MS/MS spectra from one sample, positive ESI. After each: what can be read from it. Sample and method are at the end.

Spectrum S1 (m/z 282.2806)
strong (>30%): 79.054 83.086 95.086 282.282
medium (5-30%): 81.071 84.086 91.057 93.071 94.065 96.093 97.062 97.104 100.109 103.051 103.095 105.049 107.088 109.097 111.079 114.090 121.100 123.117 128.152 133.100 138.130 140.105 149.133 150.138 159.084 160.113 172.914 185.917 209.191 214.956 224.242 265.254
Best ion formula, uncertain: C18H36NO+. Eluted at 371 s.
Annotated peaks: 79.054: C6H7+; 81.071: C6H9+; 83.086: C6H11+ (C12H25NO lost); 93.071: C7H9+ (C11H27NO lost); 94.065: C6H8N+ (C12H28O lost); 95.086: C7H11+ (C11H25NO lost); 111.079: C7H11O+ (C11H25N lost); 114.090: C6H12NO+ (C12H24 lost); 121.100: C9H13+ (C9H23NO lost); 123.117: C9H15+ (C9H21NO lost); 133.100: C10H13+ (C8H23NO lost); 149.133: C11H17+ (C7H19NO lost); 209.191: C14H25O+ (C4H11N lost); 265.254: C18H33O+ (NH3 lost); 282.282: C18H36NO+ (precursor)

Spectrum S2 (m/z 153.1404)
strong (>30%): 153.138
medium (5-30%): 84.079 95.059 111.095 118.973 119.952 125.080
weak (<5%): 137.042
Best ion formula, uncertain: C9H17N2+. This scan alone may not settle the call. Eluted at 378 s.

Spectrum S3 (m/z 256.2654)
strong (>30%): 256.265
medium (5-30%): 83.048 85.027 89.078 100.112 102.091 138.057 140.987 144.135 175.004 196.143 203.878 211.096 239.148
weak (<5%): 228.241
Best ion formula, uncertain: C16H34NO+. This scan alone may not settle the call. Eluted at 382 s.

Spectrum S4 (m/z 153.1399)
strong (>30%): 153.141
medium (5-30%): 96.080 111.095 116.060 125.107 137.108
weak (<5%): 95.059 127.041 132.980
Composition C9H17N2+; not identified further. This scan alone may not settle the call. Eluted at 410 s.
Annotated peaks: 95.059: C5H7N2+ (C4H10 lost); 96.080: C6H10N+ (C3H7N lost); 125.107: C7H13N2+ (C2H4 lost); 137.108: C8H13N2+ (CH4 lost); 153.141: C9H17N2+ (precursor)

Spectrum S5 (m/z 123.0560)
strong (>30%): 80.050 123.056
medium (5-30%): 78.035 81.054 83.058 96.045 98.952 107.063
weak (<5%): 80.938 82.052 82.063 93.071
Precursor loses HCN to 96.045, HNCO to 80.050, CH3NO to 78.035. Small ions: 80.050 C5H6N+. Candidate ion formulas, none certain: C6H7N2O+ (score 0.41, explains 40%). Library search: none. Eluted at 451 s.

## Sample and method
Organism or sample type: Mus musculus
Instrument: maXis
Material: footpad tissue
Dataset: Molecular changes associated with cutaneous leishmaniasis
